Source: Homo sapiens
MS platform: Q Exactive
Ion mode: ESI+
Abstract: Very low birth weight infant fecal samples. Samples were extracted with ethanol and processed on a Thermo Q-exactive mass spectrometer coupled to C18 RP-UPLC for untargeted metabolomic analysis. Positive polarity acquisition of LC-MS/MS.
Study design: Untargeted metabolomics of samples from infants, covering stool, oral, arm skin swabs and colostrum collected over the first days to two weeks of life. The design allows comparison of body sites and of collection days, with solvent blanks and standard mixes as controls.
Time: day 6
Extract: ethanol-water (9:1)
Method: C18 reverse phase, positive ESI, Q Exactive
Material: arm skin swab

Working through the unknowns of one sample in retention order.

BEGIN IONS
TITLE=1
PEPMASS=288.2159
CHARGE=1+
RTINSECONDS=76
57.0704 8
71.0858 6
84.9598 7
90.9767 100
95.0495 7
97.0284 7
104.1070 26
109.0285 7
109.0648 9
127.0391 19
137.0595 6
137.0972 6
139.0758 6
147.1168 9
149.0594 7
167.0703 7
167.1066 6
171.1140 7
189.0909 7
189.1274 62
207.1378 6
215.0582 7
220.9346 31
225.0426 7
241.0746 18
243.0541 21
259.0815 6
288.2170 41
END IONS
Ion formula probably C15H30NO4+. This scan alone may not settle the call.

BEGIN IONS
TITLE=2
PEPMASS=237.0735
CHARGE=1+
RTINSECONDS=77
55.9350 5
69.0705 4 C5H9+
83.0494 4 C5H7O+
84.9597 3
87.0442 27 C4H7O2+
90.9769 4
93.0695 3 C7H9+
95.0492 5 C6H7O+
95.0856 4 C7H11+
97.0647 12 C6H9O+
99.0443 6 C5H7O2+
105.0336 16 C7H5O+
109.0651 4 C7H9O+
121.1010 4
136.0758 3
149.0600 3 C9H9O2+
155.1065 11
163.0746 4 C10H11O2+
177.0917 3
183.9126 3
203.9371 3
213.9230 24
215.0231 5
215.0591 12
219.1022 6
219.1385 3
220.0974 4
237.0734 100 C10H14NaO5+ (precursor)
END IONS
Likely formula C10H14O5 ([M+Na]+, ion C10H14NaO5+). This scan alone may not settle the call. (p = 0.72)

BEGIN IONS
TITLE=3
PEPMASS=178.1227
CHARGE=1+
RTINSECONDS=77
55.9349 4
56.9653 4
58.0656 19 C3H8N+
73.0287 5
81.0702 4 C6H9+
91.0543 11 C7H7+
95.0855 3 C7H11+
97.0651 3 C6H9O+
98.0683 3
99.0804 3 C6H11O+
105.0336 12 C7H5O+
105.0700 3 C8H9+
117.0386 3
119.0492 45 C8H7O+
120.0522 4
123.0803 3
128.9507 13
133.0645 3 C9H9O+
135.9455 5
137.0179 5
142.0945 8
146.9615 8
147.0441 5
151.0757 3
153.9561 4
161.0603 3
168.0360 4
178.1227 100 C11H16NO+ (precursor)
END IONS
Tentatively trimethyl(phenacyl)azanium, C[N+](C)(C)CC(=O)c1ccccc1 or a related isomer (C11H16NO, [M]+). (p = 0.51).
Possible structures for C11H16NO [M]+ (probability): trimethyl(phenacyl)azanium, C[N+](C)(C)CC(=O)c1ccccc1 (50%) | none of these (50%)

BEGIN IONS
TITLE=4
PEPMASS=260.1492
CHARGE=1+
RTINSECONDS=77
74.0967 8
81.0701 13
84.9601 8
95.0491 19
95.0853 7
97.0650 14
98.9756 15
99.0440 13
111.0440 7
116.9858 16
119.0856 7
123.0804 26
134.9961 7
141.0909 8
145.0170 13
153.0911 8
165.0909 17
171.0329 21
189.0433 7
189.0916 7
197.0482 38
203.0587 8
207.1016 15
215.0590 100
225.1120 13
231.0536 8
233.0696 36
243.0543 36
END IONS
Ion formula probably C12H22NO5+. This scan alone may not settle the call. Much of the strong signal is not assigned to this ion.

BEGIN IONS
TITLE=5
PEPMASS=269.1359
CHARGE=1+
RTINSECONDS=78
57.0705 2 C4H9+
69.0335 2 C4H5O+
69.0704 3 C5H9+
81.0703 2 C6H9+
84.1164 2
84.9599 2
89.0598 2 C4H9O2+
95.0490 2 C6H7O+
95.0857 4 C7H11+
97.0646 2 C6H9O+
99.0441 4 C5H7O2+
103.0390 3 C4H7O3+
105.0702 2 C8H9+
107.0852 2 C8H11+
113.0598 2 C6H9O2+
121.0648 2 C8H9O+
125.0594 3 C7H9O2+
141.0911 2 C8H13O2+
149.0958 2 C10H13O+
177.0542 2
207.1224 2 C9H19O5+
223.2267 1
229.0387 2
251.1266 4 C12H20NaO4+
269.1355 100 C12H22NaO5+ (precursor)
END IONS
Ion formula probably C12H22NaO5+. May be an in-source fragment. (p = 0.58)

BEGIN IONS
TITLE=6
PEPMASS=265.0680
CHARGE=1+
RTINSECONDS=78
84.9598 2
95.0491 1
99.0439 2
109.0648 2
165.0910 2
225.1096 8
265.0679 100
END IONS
The ion is C11H14NaO6+. Another ion of the same compound would help confirm this.

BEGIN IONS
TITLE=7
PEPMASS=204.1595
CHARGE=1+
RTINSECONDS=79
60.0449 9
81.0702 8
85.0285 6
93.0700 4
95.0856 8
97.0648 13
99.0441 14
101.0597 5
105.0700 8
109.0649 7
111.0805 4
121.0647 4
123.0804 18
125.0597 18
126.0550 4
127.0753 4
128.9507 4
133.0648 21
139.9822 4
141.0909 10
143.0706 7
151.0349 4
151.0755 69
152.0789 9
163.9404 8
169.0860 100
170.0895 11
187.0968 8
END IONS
Ion formula probably C10H22NO3+. Much of the strong signal is not assigned to this ion.

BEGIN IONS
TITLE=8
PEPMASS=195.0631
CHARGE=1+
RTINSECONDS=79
55.0548 14 C4H7+
56.9653 13
58.0656 14
73.0287 12 C3H5O2+
81.0701 12 C6H9+
89.0598 83 C4H9O2+
93.0699 32 C7H9+
95.0491 17 C6H7O+
107.0491 36 C7H7O+
107.0854 27
109.0646 18 C7H9O+
121.0652 16 C8H9O+
131.0854 12
133.0858 21
135.0441 65 C8H7O2+
135.0806 29
137.0598 13 C8H9O2+
138.0914 15
149.0598 22
149.0961 33
149.9618 14
153.0911 15
167.0703 12
172.9529 11
172.9770 16
177.0913 23
178.0860 11
195.0630 100 C8H12NaO4+ (precursor)
END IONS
Ion formula probably C8H12NaO4+. This scan alone may not settle the call. (p = 0.77)

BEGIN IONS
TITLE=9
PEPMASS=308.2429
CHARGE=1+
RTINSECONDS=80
71.0494 18 C4H7O+
85.0284 23 C4H5O2+
97.0281 6 C5H5O2+
99.0440 32 C5H7O2+
99.0803 7 C6H11O+
103.0389 24 C4H7O3+
107.0854 5 C8H11+
109.1011 24 C8H13+
119.0853 6 C9H11+
121.1010 7
123.0803 16
125.0958 7
127.0387 24 C6H7O3+
127.1118 32 C8H15O+
133.1012 16 C10H13+
135.0794 5
141.0554 5 C7H9O3+
145.0498 7 C6H9O4+
149.0967 6 C10H13O+
149.1323 5 C11H17+
151.1117 31 C10H15O+
152.1150 5
173.1328 8
191.1431 20 C13H19O+
209.1536 100 C13H21O2+
210.1568 27
227.1639 84 C13H23O3+
228.1674 15
END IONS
Likely formula C15H30O5 ([M+NH4]+, ion C15H34NO5+). (p = 0.75)

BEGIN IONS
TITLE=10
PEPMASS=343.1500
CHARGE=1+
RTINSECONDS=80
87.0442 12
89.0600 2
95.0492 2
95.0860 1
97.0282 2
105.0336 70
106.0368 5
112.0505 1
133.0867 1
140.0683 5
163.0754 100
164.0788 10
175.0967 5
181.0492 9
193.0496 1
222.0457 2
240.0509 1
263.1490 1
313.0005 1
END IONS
Candidate ion formulas, none certain: C15H23N2O7+ (88% of fragment height). If right, neutral C15H22N2O7, [M+H]+. If C15H23N2O7+: fragments: 181.0492 C9H9O4+, 175.0967 C8H15O4+, 163.0754 C10H11O2+, 105.0336 C7H5O+, 87.0442 C4H7O2+. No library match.

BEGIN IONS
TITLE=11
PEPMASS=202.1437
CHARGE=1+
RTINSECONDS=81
56.9653 26
71.0493 14 C4H7O+
81.0701 18 C6H9+
83.0493 12 C5H7O+
95.0490 21 C6H7O+
95.0855 26 C7H11+
97.0649 36 C6H9O+
99.0441 16 C5H7O2+
109.0650 21 C7H9O+
111.0805 22 C7H11O+
119.0858 14 C9H11+
123.0805 21
125.0597 32 C7H9O2+
127.0749 13 C7H11O2+
137.0178 48
137.0597 16
137.0958 16 C9H13O+
143.0706 17 C7H11O3+
144.0252 12
146.0230 24
153.0308 19
155.1066 16 C9H15O2+
159.0309 53
165.0913 19
167.0701 12
167.1070 16 C10H15O2+
168.0362 100
181.0495 15
END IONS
Likely formula C10H16O3 ([M+NH4]+, ion C10H20NO3+). (p = 0.81)

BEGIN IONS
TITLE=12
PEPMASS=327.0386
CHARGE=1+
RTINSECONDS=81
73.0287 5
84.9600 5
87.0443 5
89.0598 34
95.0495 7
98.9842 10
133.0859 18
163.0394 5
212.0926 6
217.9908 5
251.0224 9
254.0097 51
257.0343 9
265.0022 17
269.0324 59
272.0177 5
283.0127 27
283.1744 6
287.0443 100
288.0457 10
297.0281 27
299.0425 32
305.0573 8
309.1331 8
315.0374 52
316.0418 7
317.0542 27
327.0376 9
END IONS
Neutral losses: CH2O to 297.0281. Small ions: 95.0495 C6H7O+, 89.0598 C4H9O2+, 87.0443 C4H7O2+, 73.0287 C3H5O2+. Commonly read as 89.0598 (polyethylene glycol unit), though other structures fit. No confident formula. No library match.

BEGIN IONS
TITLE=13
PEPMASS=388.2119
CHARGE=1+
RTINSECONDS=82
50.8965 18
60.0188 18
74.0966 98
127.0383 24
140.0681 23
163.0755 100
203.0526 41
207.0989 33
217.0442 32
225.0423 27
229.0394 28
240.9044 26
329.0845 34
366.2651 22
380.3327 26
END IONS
Ion formula probably C22H30NO5+.

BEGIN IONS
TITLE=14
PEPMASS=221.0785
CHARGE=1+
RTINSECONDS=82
57.0703 4 C4H9+
58.0656 11
81.0699 5 C6H9+
83.0491 3 C5H7O+
85.0649 10 C5H9O+
90.9767 29
95.0488 4 C6H7O+
97.0650 11 C6H9O+
99.0440 8 C5H7O2+
109.0648 5 C7H9O+
119.0492 9 C8H7O+
121.0653 3 C8H9O+
123.0799 3
124.0754 7
125.0596 14 C7H9O2+
137.0594 5 C8H9O2+
140.1428 3
143.0704 16 C7H11O3+
161.0594 3 C10H9O2+
161.0959 5
163.0753 5 C10H11O2+
167.1070 9
171.1257 12
175.0750 4
178.1231 8
179.0692 3
185.1163 5
221.0779 100 C10H14NaO4+ (precursor)
END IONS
Likely formula C10H14O4 ([M+Na]+, ion C10H14NaO4+). This scan alone may not settle the call. (p = 0.70).
Possible structures for C10H14O4 [M+Na]+ (probability): Guaifenesin, COc1ccccc1OCC(O)CO (14%) | none of these (86%)

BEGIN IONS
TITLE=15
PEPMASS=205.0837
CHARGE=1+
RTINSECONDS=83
55.0547 1
56.9653 2
60.0448 4
81.0700 3
93.0699 6 C7H9+
95.0857 2
97.0645 1
99.0441 3
99.0803 4 C6H11O+
107.0855 3
109.0648 3
111.0805 5 C7H11O+
123.0804 10
127.0752 4 C7H11O2+
133.0647 3
135.0803 3
141.0910 4 C8H13O2+
147.0417 85 C7H8NaO2+
148.0448 6
151.0754 12 C9H11O2+
153.0913 3
163.9400 5
169.0860 17 C9H13O3+
170.0887 1
171.1016 3
181.9506 3
187.0966 3
205.0836 100 C10H14NaO3+ (precursor)
END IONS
Ion formula probably C10H14NaO3+. (p = 0.65).
Possible structures for C10H14O3 [M+Na]+ (probability): 2,2,6-trimethyl-7,7a-dihydro-3aH-1,3-benzodioxol-4-one, CC1=CC(=O)C2OC(C)(C)OC2C1 (5%) | 2,2-dimethyl-4,4a,8,8a-tetrahydro-1,3-benzodioxin-5-one, CC1(C)OCC2C(=O)C=CCC2O1 (4%) | 2,2,3a-trimethyl-4,7a-dihydro-1,3-benzodioxol-5-one, CC1(C)OC2C=CC(=O)CC2(C)O1 (3%) | none of these (88%)

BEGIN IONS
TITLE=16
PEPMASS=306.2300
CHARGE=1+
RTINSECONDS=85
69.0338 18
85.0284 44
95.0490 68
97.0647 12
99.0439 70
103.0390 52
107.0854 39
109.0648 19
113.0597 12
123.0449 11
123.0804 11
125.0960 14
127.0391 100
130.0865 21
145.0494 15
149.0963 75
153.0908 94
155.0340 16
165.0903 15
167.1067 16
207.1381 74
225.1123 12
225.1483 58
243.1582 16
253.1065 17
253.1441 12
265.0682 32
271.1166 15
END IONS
Small ions: 103.0390 C4H7O3+, 85.0284 C4H5O2+, 69.0338 C4H5O+. No confident formula. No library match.

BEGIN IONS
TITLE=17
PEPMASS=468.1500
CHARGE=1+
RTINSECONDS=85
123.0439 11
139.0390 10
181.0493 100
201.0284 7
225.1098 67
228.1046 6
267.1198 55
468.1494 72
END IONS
Candidate ion formulas, none certain: C18H28N3NaO8P+ (100% of fragment height). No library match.

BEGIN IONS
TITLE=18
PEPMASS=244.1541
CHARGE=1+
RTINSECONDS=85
62.0605 15
81.0701 23 C6H9+
95.0492 36 C6H7O+
95.0855 13 C7H11+
99.0441 19 C5H7O2+
102.0913 100
107.0854 13 C8H11+
109.0648 25 C7H9O+
111.0442 8 C6H7O2+
121.1012 8
123.0441 9 C7H7O2+
123.0804 11
123.1167 31 C9H15+
137.0598 8
140.0467 33 C7H8O3+•
149.0962 23 C10H13O+
151.0755 16 C9H11O2+
153.0907 13 C9H13O2+
155.0703 58 C8H11O3+
165.0546 13
167.1067 11 C10H15O2+
181.0495 38
193.0492 14
193.1380 10
207.0654 15
207.1381 11
215.0590 12
225.0766 11
END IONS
Ion formula probably C12H22NO4+. (p = 0.81)

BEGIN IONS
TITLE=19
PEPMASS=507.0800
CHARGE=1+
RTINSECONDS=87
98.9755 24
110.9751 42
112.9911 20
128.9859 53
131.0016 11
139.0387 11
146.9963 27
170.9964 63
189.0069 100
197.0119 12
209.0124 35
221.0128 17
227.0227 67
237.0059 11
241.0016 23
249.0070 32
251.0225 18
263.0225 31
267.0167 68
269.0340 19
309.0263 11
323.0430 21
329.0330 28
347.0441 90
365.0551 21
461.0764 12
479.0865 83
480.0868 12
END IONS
Reads as metal adduct ion. (p = 0.75)
